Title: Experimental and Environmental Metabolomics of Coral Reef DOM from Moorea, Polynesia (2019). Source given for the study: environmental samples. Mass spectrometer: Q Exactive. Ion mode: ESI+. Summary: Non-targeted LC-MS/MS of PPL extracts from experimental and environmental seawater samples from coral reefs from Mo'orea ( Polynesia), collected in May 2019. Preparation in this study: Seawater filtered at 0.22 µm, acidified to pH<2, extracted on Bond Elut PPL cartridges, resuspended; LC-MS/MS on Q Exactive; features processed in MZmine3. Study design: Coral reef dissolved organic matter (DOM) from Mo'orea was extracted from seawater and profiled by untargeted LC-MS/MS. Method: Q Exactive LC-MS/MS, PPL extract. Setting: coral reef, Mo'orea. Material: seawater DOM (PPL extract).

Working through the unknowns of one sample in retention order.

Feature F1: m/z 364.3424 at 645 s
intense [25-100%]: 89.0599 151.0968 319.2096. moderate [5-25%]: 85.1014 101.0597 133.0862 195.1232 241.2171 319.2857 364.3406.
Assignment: Best ion formula, uncertain: C20H46NO4+. Estimated probability 0.79.
Peaks: 364.3406 precursor; 319.2857 C18H39O4+; 151.0968 C6H15O4+; 101.0597 C5H9O2+; 85.1014 C6H13+

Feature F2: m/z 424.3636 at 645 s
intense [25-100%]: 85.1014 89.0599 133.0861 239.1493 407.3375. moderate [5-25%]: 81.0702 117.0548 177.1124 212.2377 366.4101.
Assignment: Likely Laureth-5, CCCCCCCCCCCCOCCOCCOCCOCCOCCO or a close isomer (C22H46O6, [M+NH4]+). Estimated probability 0.81.
Peaks: 407.3375 C22H47O6+; 239.1493 C10H23O6+; 212.2377 C14H30N+; 117.0548 C5H9O3+; 85.1014 C6H13+; 81.0702 C6H9+
Structure candidates for C22H46O6 [M+NH4]+, most likely first: Laureth-5, CCCCCCCCCCCCOCCOCCOCCOCCOCCO 81%; none of these 19%

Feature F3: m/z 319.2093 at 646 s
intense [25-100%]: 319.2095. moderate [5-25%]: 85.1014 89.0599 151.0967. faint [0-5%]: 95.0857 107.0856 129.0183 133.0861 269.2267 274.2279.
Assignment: Fragments with one fitting formula: 151.0967 C6H15O4+, 107.0856 C8H11+, 95.0857 C7H11+, 89.0599 C4H9O2+, 85.1014 C6H13+. Formula: undetermined. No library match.

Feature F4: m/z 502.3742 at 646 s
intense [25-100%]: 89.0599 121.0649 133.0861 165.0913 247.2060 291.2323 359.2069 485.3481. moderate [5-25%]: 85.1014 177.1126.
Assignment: Tentatively CCCCCCCCCc1ccc(OCCOCCOCCOCCOCCOCCO)cc1 or a related isomer (C27H48O7, [M+NH4]+). Estimated probability 0.51.
Peaks: 485.3481 C27H49O7+; 359.2069 C18H31O7+; 247.2060 C17H27O+; 165.0913 C10H13O2+; 121.0649 C8H9O+; 85.1014 C6H13+
Structure candidates for C27H48O7 [M+NH4]+, most likely first: CCCCCCC(C)(C)c1ccc(OCCOCCOCCOCCOCCOCCO)cc1 21%; CCCCCCCCCc1ccc(OCCOCCOCCOCCOCCOCCO)cc1 14%; none of these 65%

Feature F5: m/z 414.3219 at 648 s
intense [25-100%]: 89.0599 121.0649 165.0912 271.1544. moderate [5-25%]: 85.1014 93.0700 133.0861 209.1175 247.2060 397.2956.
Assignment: C23H44NO5+; most likely C23H40O5 as [M+NH4]+. No structure assigned. Estimated probability 1.00.
Peaks: 397.2956 C23H41O5+; 271.1544 C14H23O5+; 209.1175 C12H17O3+; 165.0912 C10H13O2+; 121.0649 C8H9O+; 93.0700 C7H9+; 85.1014 C6H13+
Structure candidates for C23H40O5 [M+NH4]+, most likely first: CCCCCCC(C)(C)c1ccc(OCCOCCOCCOCCO)cc1 30%; none of these 70%

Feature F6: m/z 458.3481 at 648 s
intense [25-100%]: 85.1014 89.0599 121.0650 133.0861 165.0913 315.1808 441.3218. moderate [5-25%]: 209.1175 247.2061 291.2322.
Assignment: Tentatively CCCCCCCCCc1ccc(OCCOCCOCCOCCOCCO)cc1 or a related isomer (C25H44O6, [M+NH4]+). Likely class: Benzene and substituted derivatives. Estimated probability 0.51.
Peaks: 441.3218 C25H45O6+; 315.1808 C16H27O6+; 247.2061 C17H27O+; 209.1175 C12H17O3+; 165.0913 C10H13O2+; 121.0650 C8H9O+; 85.1014 C6H13+
Structure candidates for C25H44O6 [M+NH4]+, most likely first: CCCCCCC(C)(C)c1ccc(OCCOCCOCCOCCOCCO)cc1 28%; CCCCCCCCCc1ccc(OCCOCCOCCOCCOCCO)cc1 14%; none of these 58%

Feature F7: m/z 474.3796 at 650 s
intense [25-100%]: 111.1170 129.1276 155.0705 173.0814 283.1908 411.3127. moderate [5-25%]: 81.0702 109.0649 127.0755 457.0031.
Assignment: C26H52NO6+; most likely C26H48O6 as [M+NH4]+. No structure assigned. Estimated probability 0.82.
Peaks: 173.0814 C8H13O4+; 155.0705 C8H11O3+; 129.1276 C8H17O+; 127.0755 C7H11O2+; 111.1170 C8H15+; 109.0649 C7H9O+; 81.0702 C6H9+

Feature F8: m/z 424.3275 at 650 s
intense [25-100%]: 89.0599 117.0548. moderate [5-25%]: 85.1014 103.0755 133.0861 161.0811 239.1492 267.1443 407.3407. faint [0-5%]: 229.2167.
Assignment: Likely CCCCCCCCCCOCCOCCOCCOCCOCC(=O)OC or a close isomer (C21H42O7, [M+NH4]+). Estimated probability 0.73.
Peaks: 267.1443 C11H23O7+; 239.1492 C10H23O6+; 161.0811 C7H13O4+; 133.0861 C6H13O3+; 117.0548 C5H9O3+; 103.0755 C5H11O2+; 89.0599 C4H9O2+; 85.1014 C6H13+
Structure candidates for C21H42O7 [M+NH4]+, most likely first: CCCCCCCCCCOCCOCCOCCOCCOCC(=O)OC 73%; none of these 27%

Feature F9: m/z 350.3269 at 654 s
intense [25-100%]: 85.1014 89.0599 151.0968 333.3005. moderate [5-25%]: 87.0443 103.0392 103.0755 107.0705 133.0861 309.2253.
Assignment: Tentatively 2-[2-(2-tridecoxyethoxy)ethoxy]ethanol, CCCCCCCCCCCCCOCCOCCOCCO or a related isomer (C19H40O4, [M+NH4]+). Likely class: Organooxygen compounds. Estimated probability 0.55.
Peaks: 333.3005 C19H41O4+; 151.0968 C6H15O4+; 107.0705 C4H11O3+; 103.0755 C5H11O2+; 103.0392 C4H7O3+; 87.0443 C4H7O2+; 85.1014 C6H13+
Structure candidates for C19H40O4 [M+NH4]+, most likely first: 2-[2-(2-tridecoxyethoxy)ethoxy]ethanol, CCCCCCCCCCCCCOCCOCCOCCO 55%; none of these 45%

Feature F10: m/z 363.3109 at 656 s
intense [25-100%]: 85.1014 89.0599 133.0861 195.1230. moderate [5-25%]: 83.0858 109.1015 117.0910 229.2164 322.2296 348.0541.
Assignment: Tentatively 3,6,9,12-Tetraoxatetracosan-1-ol, CCCCCCCCCCCCOCCOCCOCCOCCO or a related isomer (C20H42O5, [M+H]+). Likely class: Organooxygen compounds. Estimated probability 0.56.
Peaks: 229.2164 C14H29O2+; 195.1230 C8H19O5+; 117.0910 C6H13O2+; 109.1015 C8H13+; 85.1014 C6H13+; 83.0858 C6H11+
Structure candidates for C20H42O5 [M+H]+, most likely first: 3,6,9,12-Tetraoxatetracosan-1-ol, CCCCCCCCCCCCOCCOCCOCCOCCO 29%; 2-[2-[2-[2-(3-methylundecoxy)ethoxy]ethoxy]ethoxy]ethanol, CCCCCCCCC(C)CCOCCOCCOCCOCCO 3%; none of these 68%

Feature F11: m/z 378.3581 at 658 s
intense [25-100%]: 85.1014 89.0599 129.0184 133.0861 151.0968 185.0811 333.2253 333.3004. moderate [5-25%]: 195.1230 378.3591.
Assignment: Tentatively 2-[2-(2-pentadecoxyethoxy)ethoxy]ethanol, CCCCCCCCCCCCCCCOCCOCCOCCO or a related isomer (C21H44O4, [M+NH4]+). Estimated probability 0.51.
Peaks: 378.3591 precursor; 333.3004 C19H41O4+; 151.0968 C6H15O4+; 85.1014 C6H13+
Structure candidates for C21H44O4 [M+NH4]+, most likely first: 2-[2-(2-pentadecoxyethoxy)ethoxy]ethanol, CCCCCCCCCCCCCCCOCCOCCOCCO 19%; none of these 81%

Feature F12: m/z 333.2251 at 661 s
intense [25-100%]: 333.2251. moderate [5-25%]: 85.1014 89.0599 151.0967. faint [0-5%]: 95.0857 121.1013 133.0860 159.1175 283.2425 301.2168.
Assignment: Fragments with one fitting formula: 159.1175 C12H15+, 151.0967 C6H15O4+, 133.0860 C6H13O3+, 121.1013 C9H13+, 95.0857 C7H11+, 89.0599 C4H9O2+, 85.1014 C6H13+. Formula: undetermined. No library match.

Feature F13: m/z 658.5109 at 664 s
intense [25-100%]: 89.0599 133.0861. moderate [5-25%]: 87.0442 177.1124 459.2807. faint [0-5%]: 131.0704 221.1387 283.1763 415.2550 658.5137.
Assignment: C33H72NO11+; most likely C33H68O11 as [M+NH4]+. No structure assigned. Likely class: Organooxygen compounds. Estimated probability 0.78.
Peaks: 658.5137 precursor; 459.2807 C20H43O11+; 177.1124 C8H17O4+; 133.0861 C6H13O3+; 89.0599 C4H9O2+; 87.0442 C4H7O2+
Structure candidates for C33H68O11 [M+NH4]+, most likely first: C13-Alcohol-10-ethoxylate, CCCCCCCCCCCCCOCCOCCOCCOCCOCCOCCOCCOCCOCCOCCO 23%; CCCCCCCCCCCC(C)OCCOCCOCCOCCOCCOCCOCCOCCOCCOCCO 20%; CC(C)CCCCCCCCCCOCCOCCOCCOCCOCCOCCOCCOCCOCCOCCO 5%; none of these 52%

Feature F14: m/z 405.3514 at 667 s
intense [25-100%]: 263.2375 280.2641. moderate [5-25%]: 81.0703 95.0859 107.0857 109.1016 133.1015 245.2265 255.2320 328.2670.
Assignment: Fragments with one fitting formula: 133.1015 C10H13+, 109.1016 C8H13+, 107.0857 C8H11+, 95.0859 C7H11+, 81.0703 C6H9+. Formula: undetermined. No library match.

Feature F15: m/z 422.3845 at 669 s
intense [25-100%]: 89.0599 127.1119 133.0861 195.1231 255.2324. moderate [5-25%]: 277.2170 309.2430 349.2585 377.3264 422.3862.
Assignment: Tentatively 2-[2-[2-(2-pentadecoxyethoxy)ethoxy]ethoxy]ethanol, CCCCCCCCCCCCCCCOCCOCCOCCOCCO or a related isomer (C23H48O5, [M+NH4]+). Estimated probability 0.51.
Peaks: 422.3862 precursor; 377.3264 C21H45O5+; 195.1231 C8H19O5+; 127.1119 C8H15O+
Structure candidates for C23H48O5 [M+NH4]+, most likely first: 2-[2-[2-(2-pentadecoxyethoxy)ethoxy]ethoxy]ethanol, CCCCCCCCCCCCCCCOCCOCCOCCOCCO 51%; CC(C)CCCC(C)CCCC(C)CCOCCOCCOCCOCCO 5%; none of these 44%

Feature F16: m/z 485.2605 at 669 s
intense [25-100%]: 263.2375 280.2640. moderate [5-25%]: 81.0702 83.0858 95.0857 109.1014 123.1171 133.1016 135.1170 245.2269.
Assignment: Fragments with one fitting formula: 135.1170 C10H15+, 133.1016 C10H13+, 123.1171 C9H15+, 109.1014 C8H13+, 95.0857 C7H11+, 83.0858 C6H11+, 81.0702 C6H9+. Tentative formulas, best first: C22H37N4O8+ (100% of fragment height). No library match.

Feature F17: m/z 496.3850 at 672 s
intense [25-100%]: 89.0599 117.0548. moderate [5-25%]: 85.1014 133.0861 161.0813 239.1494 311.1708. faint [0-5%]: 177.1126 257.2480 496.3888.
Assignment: Likely CCCCCCCCCCCCOCCOCCOCCOCCOCCOCC(=O)OC or a close isomer (C25H50O8, [M+NH4]+). Likely class: Carboxylic acids and derivatives. Estimated probability 0.74.
Peaks: 496.3888 precursor; 311.1708 C13H27O8+; 257.2480 C16H33O2+; 239.1494 C10H23O6+; 177.1126 C8H17O4+; 161.0813 C7H13O4+; 133.0861 C6H13O3+; 117.0548 C5H9O3+; 89.0599 C4H9O2+; 85.1014 C6H13+
Structure candidates for C25H50O8 [M+NH4]+, most likely first: CCCCCCCCCCCCOCCOCCOCCOCCOCCOCC(=O)OC 74%; none of these 26%

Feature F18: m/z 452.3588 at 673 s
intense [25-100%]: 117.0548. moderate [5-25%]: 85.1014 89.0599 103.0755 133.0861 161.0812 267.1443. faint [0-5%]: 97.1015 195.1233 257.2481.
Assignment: Tentatively CCCCCCCCCCCCOCCOCCOCCOCCOCC(=O)OC or a related isomer (C23H46O7, [M+NH4]+). Likely class: Carboxylic acids and derivatives. Estimated probability 0.61.
Peaks: 267.1443 C11H23O7+; 195.1233 C8H19O5+; 161.0812 C7H13O4+; 133.0861 C6H13O3+; 117.0548 C5H9O3+; 103.0755 C5H11O2+; 89.0599 C4H9O2+; 85.1014 C6H13+
Structure candidates for C23H46O7 [M+NH4]+, most likely first: CCCCCCCCCCCCOCCOCCOCCOCCOCC(=O)OC 61%; none of these 39%

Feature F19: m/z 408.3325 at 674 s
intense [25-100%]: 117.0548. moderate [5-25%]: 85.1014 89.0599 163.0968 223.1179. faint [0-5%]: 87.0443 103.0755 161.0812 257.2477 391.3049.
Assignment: Likely methyl 2-[2-[2-(2-dodecoxyethoxy)ethoxy]ethoxy]acetate, CCCCCCCCCCCCOCCOCCOCCOCC(=O)OC or a close isomer (C21H42O6, [M+NH4]+). Likely class: Carboxylic acids and derivatives. Estimated probability 0.73.
Peaks: 223.1179 C9H19O6+; 163.0968 C7H15O4+; 117.0548 C5H9O3+; 87.0443 C4H7O2+; 85.1014 C6H13+
Structure candidates for C21H42O6 [M+NH4]+, most likely first: methyl 2-[2-[2-(2-dodecoxyethoxy)ethoxy]ethoxy]acetate, CCCCCCCCCCCCOCCOCCOCCOCC(=O)OC 73%; none of these 27%

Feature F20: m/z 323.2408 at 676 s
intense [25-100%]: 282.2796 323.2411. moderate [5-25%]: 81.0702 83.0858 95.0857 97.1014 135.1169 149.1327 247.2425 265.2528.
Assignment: Fragments with one fitting formula: 149.1327 C11H17+, 135.1169 C10H15+, 97.1014 C7H13+, 95.0857 C7H11+, 83.0858 C6H11+, 81.0702 C6H9+. Formula: undetermined. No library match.

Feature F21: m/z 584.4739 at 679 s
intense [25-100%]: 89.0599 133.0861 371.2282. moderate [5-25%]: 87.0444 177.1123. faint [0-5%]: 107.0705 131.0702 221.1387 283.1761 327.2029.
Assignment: Tentatively CCCCCCCCCCCCCCOCCOCCOCCOCCOCCOCCOCCOCCO or a related isomer (C30H62O9, [M+NH4]+). Likely class: Organooxygen compounds. Estimated probability 0.60.
Peaks: 371.2282 C16H35O9+; 283.1761 C12H27O7+; 177.1123 C8H17O4+; 133.0861 C6H13O3+; 89.0599 C4H9O2+; 87.0444 C4H7O2+
Structure candidates for C30H62O9 [M+NH4]+, most likely first: CCCCCCCCCCCCCCOCCOCCOCCOCCOCCOCCOCCOCCO 60%; none of these 40%

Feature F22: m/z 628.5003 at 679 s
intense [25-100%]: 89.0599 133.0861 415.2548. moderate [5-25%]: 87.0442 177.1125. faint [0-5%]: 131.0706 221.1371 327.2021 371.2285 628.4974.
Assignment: Tentatively CCCCCCCCCCCCCCOCCOCCOCCOCCOCCOCCOCCOCCOCCO or a related isomer (C32H66O10, [M+NH4]+). Estimated probability 0.66.
Peaks: 628.4974 precursor; 415.2548 C18H39O10+; 177.1125 C8H17O4+; 133.0861 C6H13O3+; 89.0599 C4H9O2+; 87.0442 C4H7O2+
Structure candidates for C32H66O10 [M+NH4]+, most likely first: CCCCCCCCCCCCCCOCCOCCOCCOCCOCCOCCOCCOCCOCCO 66%; none of these 34%

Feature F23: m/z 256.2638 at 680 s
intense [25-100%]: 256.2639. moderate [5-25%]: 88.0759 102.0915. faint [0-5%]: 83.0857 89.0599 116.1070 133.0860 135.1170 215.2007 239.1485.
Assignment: Tentatively Palmitamide, CCCCCCCCCCCCCCCC(N)=O or a related isomer (C16H33NO, [M+H]+). Likely class: Fatty Acyls. Estimated probability 0.67.
Peaks: 256.2639 precursor; 135.1170 C10H15+; 116.1070 C6H14NO+; 102.0915 C5H12NO+; 88.0759 C4H10NO+; 83.0857 C6H11+
Structure candidates for C16H33NO [M+H]+, most likely first: Palmitamide, CCCCCCCCCCCCCCCC(N)=O 67%; none of these 33%

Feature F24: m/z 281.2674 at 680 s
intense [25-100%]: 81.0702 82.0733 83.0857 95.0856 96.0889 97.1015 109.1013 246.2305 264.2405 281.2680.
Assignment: Ion formula C18H34NO+; adduct and structure open. Likely class: Fatty Acyls. The selected precursor is its M+1 isotope peak. Estimated probability 0.98.

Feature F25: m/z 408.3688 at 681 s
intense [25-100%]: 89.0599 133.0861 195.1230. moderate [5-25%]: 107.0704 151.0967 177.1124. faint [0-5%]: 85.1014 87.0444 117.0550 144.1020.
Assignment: Tentatively 2-[2-[2-(2-tetradecoxyethoxy)ethoxy]ethoxy]ethanol, CCCCCCCCCCCCCCOCCOCCOCCOCCO or a related isomer (C22H46O5, [M+NH4]+). Likely class: Organooxygen compounds. Estimated probability 0.64.
Peaks: 195.1230 C8H19O5+; 151.0967 C6H15O4+; 107.0704 C4H11O3+
Structure candidates for C22H46O5 [M+NH4]+, most likely first: 2-[2-[2-(2-tetradecoxyethoxy)ethoxy]ethoxy]ethanol, CCCCCCCCCCCCCCOCCOCCOCCOCCO 64%; none of these 36%

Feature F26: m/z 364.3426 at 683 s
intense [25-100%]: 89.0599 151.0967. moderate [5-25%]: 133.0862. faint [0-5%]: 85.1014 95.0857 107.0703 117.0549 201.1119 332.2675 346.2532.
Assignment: Tentatively 2-[2-(2-tetradecoxyethoxy)ethoxy]ethanol, CCCCCCCCCCCCCCOCCOCCOCCO or a related isomer (C20H42O4, [M+NH4]+). Likely class: Organooxygen compounds. Estimated probability 0.60.
Peaks: 151.0967 C6H15O4+; 107.0703 C4H11O3+
Structure candidates for C20H42O4 [M+NH4]+, most likely first: 2-[2-(2-tetradecoxyethoxy)ethoxy]ethanol, CCCCCCCCCCCCCCOCCOCCOCCO 60%; none of these 40%

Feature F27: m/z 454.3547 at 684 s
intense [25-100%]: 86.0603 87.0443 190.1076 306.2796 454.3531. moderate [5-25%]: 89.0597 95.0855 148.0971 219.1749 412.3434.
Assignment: Fragments with one fitting formula: 148.0971 C6H14NO3+, 95.0855 C7H11+, 89.0597 C4H9O2+, 87.0443 C4H7O2+, 86.0603 C4H8NO+. Formula: undetermined. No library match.

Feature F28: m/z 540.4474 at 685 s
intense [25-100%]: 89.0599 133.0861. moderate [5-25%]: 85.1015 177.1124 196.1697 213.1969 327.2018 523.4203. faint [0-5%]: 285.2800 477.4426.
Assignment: Tentatively CCCCCCCCCCCCCCOCCOCCOCCOCCOCCOCCOCCO or a related isomer (C28H58O8, [M+NH4]+). Likely class: Organooxygen compounds. Estimated probability 0.58.
Peaks: 523.4203 C28H59O8+; 327.2018 C14H31O8+; 285.2800 C18H37O2+; 196.1697 C12H22NO+; 85.1015 C6H13+
Structure candidates for C28H58O8 [M+NH4]+, most likely first: CCCCCCCCCCCCCCOCCOCCOCCOCCOCCOCCOCCO 58%; none of these 42%

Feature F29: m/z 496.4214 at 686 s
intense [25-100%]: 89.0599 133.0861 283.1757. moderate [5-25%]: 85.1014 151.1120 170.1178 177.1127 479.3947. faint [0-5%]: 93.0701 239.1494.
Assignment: C26H58NO7+; most likely C26H54O7 as [M+NH4]+. No structure assigned. Estimated probability 0.89.
Peaks: 479.3947 C26H55O7+; 283.1757 C12H27O7+; 170.1178 C9H16NO2+; 151.1120 C10H15O+; 93.0701 C7H9+; 85.1014 C6H13+
Structure candidates for C26H54O7 [M+NH4]+, most likely first: 3,6,9,12,15,18-Hexaoxadotriacontan-1-ol, CCCCCCCCCCCCCCOCCOCCOCCOCCOCCOCCO 30%; CCCCCCCCCCCCC(C)OCCOCCOCCOCCOCCOCCO (in silico) 7%; none of these 63%

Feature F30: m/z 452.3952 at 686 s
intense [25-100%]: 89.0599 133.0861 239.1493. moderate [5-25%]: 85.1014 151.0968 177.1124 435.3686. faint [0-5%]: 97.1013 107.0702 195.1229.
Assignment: Likely CCCCCCCCCCCCCCOCCOCCOCCOCCOCCO or a close isomer (C24H50O6, [M+NH4]+). Likely class: Organooxygen compounds. Estimated probability 0.74.
Peaks: 435.3686 C24H51O6+; 239.1493 C10H23O6+; 195.1229 C8H19O5+; 151.0968 C6H15O4+; 85.1014 C6H13+
Structure candidates for C24H50O6 [M+NH4]+, most likely first: CCCCCCCCCCCCCCOCCOCCOCCOCCOCCO 74%; none of these 26%

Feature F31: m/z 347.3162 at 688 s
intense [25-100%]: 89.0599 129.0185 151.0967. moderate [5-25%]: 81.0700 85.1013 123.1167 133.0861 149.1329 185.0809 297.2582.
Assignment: Tentatively 2-[2-(2-tetradecoxyethoxy)ethoxy]ethanol, CCCCCCCCCCCCCCOCCOCCOCCO or a related isomer (C20H42O4, [M+H]+). Likely class: Organooxygen compounds. Estimated probability 0.60.
Peaks: 151.0967 C6H15O4+; 149.1329 C11H17+; 123.1167 C9H15+; 85.1013 C6H13+; 81.0700 C6H9+
Structure candidates for C20H42O4 [M+H]+, most likely first: 2-[2-(2-tetradecoxyethoxy)ethoxy]ethanol, CCCCCCCCCCCCCCOCCOCCOCCO 60%; none of these 40%

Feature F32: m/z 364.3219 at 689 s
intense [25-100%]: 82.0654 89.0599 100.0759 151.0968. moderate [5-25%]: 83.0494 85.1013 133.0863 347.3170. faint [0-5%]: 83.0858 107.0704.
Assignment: Ion formula C23H42NO2+; adduct and structure open. This scan alone may not settle the call. Estimated probability 0.97.
Peaks: 100.0759 C5H10NO+; 85.1013 C6H13+; 83.0494 C5H7O+; 82.0654 C5H8N+

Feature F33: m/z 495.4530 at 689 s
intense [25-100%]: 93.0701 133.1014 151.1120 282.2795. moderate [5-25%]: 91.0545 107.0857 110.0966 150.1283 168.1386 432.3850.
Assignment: Best ion formula, uncertain: C30H59N2O3+. This ion alone may not settle the call. Estimated probability 0.61.
Peaks: 432.3850 C28H50NO2+; 282.2795 C18H36NO+; 168.1386 C10H18NO+; 151.1120 C10H15O+; 150.1283 C10H16N+; 133.1014 C10H13+; 110.0966 C7H12N+; 107.0857 C8H11+; 93.0701 C7H9+; 91.0545 C7H7+

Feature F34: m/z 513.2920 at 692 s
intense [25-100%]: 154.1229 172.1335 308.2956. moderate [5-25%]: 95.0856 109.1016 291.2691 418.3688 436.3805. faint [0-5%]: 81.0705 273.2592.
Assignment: Fragments with one fitting formula: 172.1335 C9H18NO2+, 154.1229 C9H16NO+, 109.1016 C8H13+, 95.0856 C7H11+. Formula: undetermined. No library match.
